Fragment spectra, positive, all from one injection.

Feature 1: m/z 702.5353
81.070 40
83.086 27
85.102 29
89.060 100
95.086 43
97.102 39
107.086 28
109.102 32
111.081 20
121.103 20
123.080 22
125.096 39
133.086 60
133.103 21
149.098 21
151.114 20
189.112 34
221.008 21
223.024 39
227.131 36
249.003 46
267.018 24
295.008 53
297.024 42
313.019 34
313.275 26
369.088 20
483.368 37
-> Tentative composition C35H76NO12+. A better scan would help confirm this. tR 6.0 min.
Peak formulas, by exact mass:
81.070: C6H9+
83.086: C6H11+
85.102: C6H13+
89.060: C4H9O2+
95.086: C7H11+
97.102: C7H13+
107.086: C8H11+
109.102: C8H13+
111.081: C7H11O+
189.112: C9H17O4+
227.131: C15H17NO+•
313.275: C19H37O3+

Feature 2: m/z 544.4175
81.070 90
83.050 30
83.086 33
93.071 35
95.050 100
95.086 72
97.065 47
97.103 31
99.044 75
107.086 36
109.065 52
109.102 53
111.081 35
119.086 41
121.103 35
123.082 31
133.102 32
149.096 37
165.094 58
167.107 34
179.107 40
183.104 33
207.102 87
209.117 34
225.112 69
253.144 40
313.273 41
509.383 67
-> Tentative composition C30H58NO7+. A better scan would help confirm this. tR 6.0 min.
Peak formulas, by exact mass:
81.070: C6H9+
83.050: C5H7O+
83.086: C6H11+
95.050: C6H7O+
95.086: C7H11+
97.065: C6H9O+
99.044: C5H7O2+
107.086: C8H11+
109.065: C7H9O+
109.102: C8H13+
111.081: C7H11O+
119.086: C9H11+
167.107: C10H15O2+
179.107: C11H15O2+
183.104: C13H13N+•
207.102: C12H15O3+
209.117: C12H17O3+
225.112: C12H17O4+
253.144: C14H21O4+
313.273: C19H37O3+
509.383: C30H53O6+

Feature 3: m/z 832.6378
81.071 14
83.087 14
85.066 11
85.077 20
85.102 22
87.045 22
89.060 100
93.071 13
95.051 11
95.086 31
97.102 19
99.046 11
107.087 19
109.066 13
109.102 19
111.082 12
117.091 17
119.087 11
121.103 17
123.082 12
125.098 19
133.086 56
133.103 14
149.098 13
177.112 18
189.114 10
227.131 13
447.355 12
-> Tentatively CCCCCCCCCCCCCCCCOCCOCCOCCOCCOCCOCCOCCOCCOCCOCCOCCOCCOCCO or a related isomer (C42H86O14, [M+NH4]+). A better scan would help confirm this. tR 6.0 min.
Peak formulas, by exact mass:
85.102: C6H13+
89.060: C4H9O2+
95.086: C7H11+
97.102: C7H13+
109.102: C8H13+
117.091: C6H13O2+
177.112: C8H17O4+
189.114: C12H15NO+•
227.131: C15H17NO+•

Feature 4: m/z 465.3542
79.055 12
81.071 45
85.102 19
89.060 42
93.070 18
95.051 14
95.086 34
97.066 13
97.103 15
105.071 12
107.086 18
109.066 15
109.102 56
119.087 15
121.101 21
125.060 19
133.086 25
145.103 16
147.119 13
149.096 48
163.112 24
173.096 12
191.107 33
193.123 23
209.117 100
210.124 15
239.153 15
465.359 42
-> Fragments with one fitting formula: 163.112 C11H15O+, 125.060 C7H9O2+, 109.102 C8H13+, 107.086 C8H11+, 95.086 C7H11+, 93.070 C7H9+, 89.060 C4H9O2+, 85.102 C6H13+, 79.055 C6H7+. tR 6.0 min.

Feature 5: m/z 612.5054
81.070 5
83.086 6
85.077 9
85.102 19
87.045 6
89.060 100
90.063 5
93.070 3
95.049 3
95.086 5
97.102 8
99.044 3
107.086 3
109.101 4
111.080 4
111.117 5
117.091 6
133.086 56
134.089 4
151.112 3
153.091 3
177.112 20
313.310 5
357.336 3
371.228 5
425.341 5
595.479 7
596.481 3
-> Tentatively CCCCCCCCCCCCCCCCOCCOCCOCCOCCOCCOCCOCCOCCO or a related isomer (C32H66O9, [M+NH4]+). Likely class: Organooxygen compounds. tR 6.0 min.
Chance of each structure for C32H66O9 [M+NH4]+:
0.52 CCCCCCCCCCCCCCCCOCCOCCOCCOCCOCCOCCOCCOCCO
0.48 something else
Peak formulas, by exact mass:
81.070: C6H9+
83.086: C6H11+
85.102: C6H13+
87.045: C4H7O2+
95.086: C7H11+
97.102: C7H13+
109.101: C8H13+
111.117: C8H15+
117.091: C6H13O2+
313.310: C20H41O2+
371.228: C16H35O9+
595.479: C32H67O9+

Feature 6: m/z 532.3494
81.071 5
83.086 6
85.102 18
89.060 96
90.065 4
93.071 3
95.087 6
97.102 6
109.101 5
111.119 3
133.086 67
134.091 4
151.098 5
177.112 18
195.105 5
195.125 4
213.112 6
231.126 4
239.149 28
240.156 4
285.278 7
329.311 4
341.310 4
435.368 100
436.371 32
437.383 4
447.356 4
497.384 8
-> Tentatively CCCCCCCCCCCCCCOCCOCCOCCOCCOCCOS(=O)(=O)O or a related isomer (C24H50O9S, [M+NH4]+). Likely class: Organic sulfuric acids and derivatives. tR 6.0 min.
Chance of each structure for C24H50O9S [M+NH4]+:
0.57 CCCCCCCCCCCCCCOCCOCCOCCOCCOCCOS(=O)(=O)O
0.43 something else
Peak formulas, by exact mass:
83.086: C6H11+
85.102: C6H13+
89.060: C4H9O2+
97.102: C7H13+
109.101: C8H13+
177.112: C8H17O4+
195.105: C8H19O3S+
213.112: C11H17O4+
239.149: C10H23O6+
285.278: C18H37O2+
435.368: C24H51O6+

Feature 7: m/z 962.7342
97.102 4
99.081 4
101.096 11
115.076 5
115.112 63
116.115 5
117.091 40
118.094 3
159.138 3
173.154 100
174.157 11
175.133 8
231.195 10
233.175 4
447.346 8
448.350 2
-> Tentative composition C49H104NO16+. tR 6.0 min.
Chance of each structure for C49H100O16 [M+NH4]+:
0.13 CCCCOCC(C)OCC(C)OCC(C)OCC(C)OCC(C)OCC(C)OCC(C)OCC(C)OCC(C)OCC(C)OCC(C)OCC(C)OCC(C)OCC(C)OCC(C)O (in silico)
0.87 something else
Peak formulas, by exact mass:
101.096: C6H13O+
115.076: C6H11O2+
115.112: C7H15O+
117.091: C6H13O2+
173.154: C10H21O2+
175.133: C9H19O3+
231.195: C13H27O3+
447.346: C28H47O4+

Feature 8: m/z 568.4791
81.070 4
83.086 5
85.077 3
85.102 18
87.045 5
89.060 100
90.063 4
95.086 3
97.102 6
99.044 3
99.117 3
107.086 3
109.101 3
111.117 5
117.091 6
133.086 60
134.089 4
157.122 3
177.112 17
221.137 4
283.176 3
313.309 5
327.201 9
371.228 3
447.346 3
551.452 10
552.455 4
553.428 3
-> Tentatively CCCCCCCCCCCCCCCCOCCOCCOCCOCCOCCOCCOCCO or a related isomer (C30H62O8, [M+NH4]+). Likely class: Organooxygen compounds. tR 6.0 min.
Chance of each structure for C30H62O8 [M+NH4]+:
0.68 CCCCCCCCCCCCCCCCOCCOCCOCCOCCOCCOCCOCCO
0.32 something else
Peak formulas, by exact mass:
83.086: C6H11+
85.102: C6H13+
87.045: C4H7O2+
97.102: C7H13+
111.117: C8H15+
117.091: C6H13O2+
327.201: C14H31O8+
551.452: C30H63O8+

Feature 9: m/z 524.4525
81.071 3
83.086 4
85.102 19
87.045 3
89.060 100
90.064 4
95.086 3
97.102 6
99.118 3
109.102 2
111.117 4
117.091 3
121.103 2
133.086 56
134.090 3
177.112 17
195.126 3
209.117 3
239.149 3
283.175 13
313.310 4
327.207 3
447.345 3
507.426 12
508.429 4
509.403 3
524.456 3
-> Tentatively CCCCCCCCCCCCCCCCOCCOCCOCCOCCOCCOCCO or a related isomer (C28H58O7, [M+NH4]+). Likely class: Organooxygen compounds. tR 6.0 min.
Chance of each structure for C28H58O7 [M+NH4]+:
0.57 CCCCCCCCCCCCCCCCOCCOCCOCCOCCOCCOCCO
0.43 something else
Peak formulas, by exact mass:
83.086: C6H11+
85.102: C6H13+
97.102: C7H13+
283.175: C12H27O7+
507.426: C28H59O7+
524.456: C28H62NO7+ precursor

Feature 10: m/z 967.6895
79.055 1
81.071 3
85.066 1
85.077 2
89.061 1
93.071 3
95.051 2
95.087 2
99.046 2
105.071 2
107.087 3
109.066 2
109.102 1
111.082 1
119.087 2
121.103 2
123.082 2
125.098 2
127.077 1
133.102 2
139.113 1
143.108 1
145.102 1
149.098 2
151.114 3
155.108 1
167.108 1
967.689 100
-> Tentative composition C49H100NaO16+. This ion alone may not settle the call. tR 6.0 min.

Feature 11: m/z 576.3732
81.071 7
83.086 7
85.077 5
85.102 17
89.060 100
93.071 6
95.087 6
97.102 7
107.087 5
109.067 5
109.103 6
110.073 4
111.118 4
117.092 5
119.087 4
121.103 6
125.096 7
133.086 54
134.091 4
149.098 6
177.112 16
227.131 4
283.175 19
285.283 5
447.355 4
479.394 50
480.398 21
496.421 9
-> Tentatively CCCCCCCCCCCCCCOCCOCCOCCOCCOCCOCCOS(=O)(=O)O or a related isomer (C26H54O10S, [M+NH4]+). Likely class: Organic sulfuric acids and derivatives. tR 6.0 min.
Chance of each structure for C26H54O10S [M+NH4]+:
0.52 CCCCCCCCCCCCCCOCCOCCOCCOCCOCCOCCOS(=O)(=O)O
0.48 something else
Peak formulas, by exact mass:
81.071: C6H9+
83.086: C6H11+
85.102: C6H13+
89.060: C4H9O2+
97.102: C7H13+
177.112: C8H17O4+
283.175: C12H27O7+
479.394: C26H55O7+

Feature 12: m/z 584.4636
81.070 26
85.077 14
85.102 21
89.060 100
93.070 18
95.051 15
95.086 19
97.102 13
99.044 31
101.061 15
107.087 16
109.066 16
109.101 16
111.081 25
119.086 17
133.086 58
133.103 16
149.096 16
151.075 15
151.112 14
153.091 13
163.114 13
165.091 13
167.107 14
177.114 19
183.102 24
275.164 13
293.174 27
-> Fragments with one fitting formula: 151.112 C10H15O+, 119.086 C9H11+, 111.081 C7H11O+, 109.101 C8H13+, 99.044 C5H7O2+, 97.102 C7H13+, 95.086 C7H11+, 93.070 C7H9+, 89.060 C4H9O2+, 85.102 C6H13+, 81.070 C6H9+. tR 6.0 min.

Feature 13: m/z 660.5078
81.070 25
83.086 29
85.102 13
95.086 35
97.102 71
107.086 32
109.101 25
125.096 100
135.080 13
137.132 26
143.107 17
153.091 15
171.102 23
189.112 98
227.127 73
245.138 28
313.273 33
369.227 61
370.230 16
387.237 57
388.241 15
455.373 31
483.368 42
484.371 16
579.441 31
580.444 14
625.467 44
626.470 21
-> Fragments with one fitting formula: 143.107 C8H15O2+, 137.132 C10H17+, 109.101 C8H13+, 107.086 C8H11+, 97.102 C7H13+, 95.086 C7H11+, 85.102 C6H13+, 83.086 C6H11+, 81.070 C6H9+. tR 6.0 min.

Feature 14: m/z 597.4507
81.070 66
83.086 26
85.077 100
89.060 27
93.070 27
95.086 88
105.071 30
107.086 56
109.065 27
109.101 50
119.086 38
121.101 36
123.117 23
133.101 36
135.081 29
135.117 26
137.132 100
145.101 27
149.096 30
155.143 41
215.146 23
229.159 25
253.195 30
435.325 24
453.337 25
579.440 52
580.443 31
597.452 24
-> Tentative composition C38H61O5+. This ion alone may not settle the call. tR 6.1 min.
Peak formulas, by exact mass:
81.070: C6H9+
83.086: C6H11+
93.070: C7H9+
95.086: C7H11+
107.086: C8H11+
109.065: C7H9O+
109.101: C8H13+
119.086: C9H11+
123.117: C9H15+
135.117: C10H15+
137.132: C10H17+
145.101: C11H13+
155.143: C10H19O+
229.159: C16H21O+
253.195: C19H25+
435.325: C30H43O2+
453.337: C30H45O3+
579.440: C38H59O4+
597.452: C38H61O5+ precursor

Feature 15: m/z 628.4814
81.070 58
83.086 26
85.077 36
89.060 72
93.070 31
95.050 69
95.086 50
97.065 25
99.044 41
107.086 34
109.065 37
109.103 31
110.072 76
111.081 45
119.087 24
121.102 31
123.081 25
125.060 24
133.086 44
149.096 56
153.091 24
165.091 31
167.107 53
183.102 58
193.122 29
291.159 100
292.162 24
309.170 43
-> Tentative composition C35H66NO8+. A better scan would help confirm this. tR 6.1 min.
Peak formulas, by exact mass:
81.070: C6H9+
83.086: C6H11+
93.070: C7H9+
95.050: C6H7O+
95.086: C7H11+
97.065: C6H9O+
99.044: C5H7O2+
107.086: C8H11+
109.065: C7H9O+
111.081: C7H11O+
125.060: C7H9O2+
165.091: C10H13O2+
167.107: C10H15O2+
183.102: C10H15O3+
193.122: C12H17O2+
291.159: C17H23O4+
309.170: C17H25O5+

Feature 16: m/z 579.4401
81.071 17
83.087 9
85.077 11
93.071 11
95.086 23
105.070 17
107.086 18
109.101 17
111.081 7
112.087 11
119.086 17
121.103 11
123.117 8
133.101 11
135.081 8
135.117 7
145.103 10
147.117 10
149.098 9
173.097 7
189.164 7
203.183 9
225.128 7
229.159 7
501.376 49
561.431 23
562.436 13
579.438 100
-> Ion formula C38H59O4+; adduct and structure open. A better scan would help confirm this. tR 6.1 min.
Peak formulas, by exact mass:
81.071: C6H9+
95.086: C7H11+
105.070: C8H9+
107.086: C8H11+
109.101: C8H13+
111.081: C7H11O+
119.086: C9H11+
123.117: C9H15+
135.117: C10H15+
147.117: C11H15+
173.097: C12H13O+
189.164: C14H21+
225.128: C16H17O+
229.159: C16H21O+
561.431: C38H57O3+
562.436: C38H58O3+•
579.438: C38H59O4+ precursor

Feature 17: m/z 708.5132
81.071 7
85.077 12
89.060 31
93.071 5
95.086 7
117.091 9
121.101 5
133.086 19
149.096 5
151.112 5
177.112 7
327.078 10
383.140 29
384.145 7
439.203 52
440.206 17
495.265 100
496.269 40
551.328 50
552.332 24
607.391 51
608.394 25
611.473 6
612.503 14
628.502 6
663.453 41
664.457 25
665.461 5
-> Fragments with one fitting formula: 151.112 C10H15O+, 117.091 C6H13O2+, 95.086 C7H11+, 89.060 C4H9O2+, 85.077 C4H9N2+. tR 6.1 min.

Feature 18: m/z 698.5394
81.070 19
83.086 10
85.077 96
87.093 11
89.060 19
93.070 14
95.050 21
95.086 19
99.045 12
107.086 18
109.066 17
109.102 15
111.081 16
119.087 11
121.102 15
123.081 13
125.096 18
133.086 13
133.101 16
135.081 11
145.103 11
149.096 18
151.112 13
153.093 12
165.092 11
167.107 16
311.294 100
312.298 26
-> Likely formula C36H72O11 ([M+NH4]+, ion C36H76NO11+). A better scan would help confirm this. tR 6.1 min.
Chance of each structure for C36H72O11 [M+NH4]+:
0.39 CCCCCCCCCCCCCCCCCC(=O)OCCOCCOCCOCCOCCOCCOCCOCCOCCO
0.61 something else
Peak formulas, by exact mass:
81.070: C6H9+
83.086: C6H11+
89.060: C4H9O2+
93.070: C7H9+
95.050: C6H7O+
95.086: C7H11+
99.045: C5H7O2+
107.086: C8H11+
109.102: C8H13+
111.081: C7H11O+
151.112: C10H15O+
165.092: C10H13O2+
167.107: C10H15O2+
311.294: C20H39O2+

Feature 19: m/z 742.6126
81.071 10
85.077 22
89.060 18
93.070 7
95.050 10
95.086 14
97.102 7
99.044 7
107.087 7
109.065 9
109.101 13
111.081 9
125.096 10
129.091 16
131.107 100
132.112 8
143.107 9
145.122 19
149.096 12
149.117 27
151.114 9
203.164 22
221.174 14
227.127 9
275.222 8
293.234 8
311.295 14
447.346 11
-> Fragments with one fitting formula: 149.117 C7H17O3+, 145.122 C8H17O2+, 143.107 C8H15O2+, 131.107 C7H15O2+, 129.091 C7H13O2+, 111.081 C7H11O+, 109.101 C8H13+, 109.065 C7H9O+, 99.044 C5H7O2+, 97.102 C7H13+, 95.086 C7H11+, 95.050 C6H7O+, 93.070 C7H9+, 89.060 C4H9O2+, 85.077 C4H9N2+, 81.071 C6H9+. tR 6.1 min.

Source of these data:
Listed for the study as a whole: Homo sapiens, environmental samples
MS platform: Orbitrap (Q-Exactive)
Preparation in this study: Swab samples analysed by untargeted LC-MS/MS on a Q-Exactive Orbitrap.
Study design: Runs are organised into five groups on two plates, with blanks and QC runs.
Material: swab
